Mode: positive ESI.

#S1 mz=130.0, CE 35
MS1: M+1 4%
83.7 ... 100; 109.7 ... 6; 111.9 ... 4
Tentative composition C5H8NO3+. This spectrum alone may not be enough to confirm it. Observed at 60.8 min.

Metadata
Species named by the depositors: Solanum lycopersicum
Acquired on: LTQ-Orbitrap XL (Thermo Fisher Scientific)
Run details: dev stage: stage 1 fruit; tissue: fruit; organism: Solanum lycopersicum
Data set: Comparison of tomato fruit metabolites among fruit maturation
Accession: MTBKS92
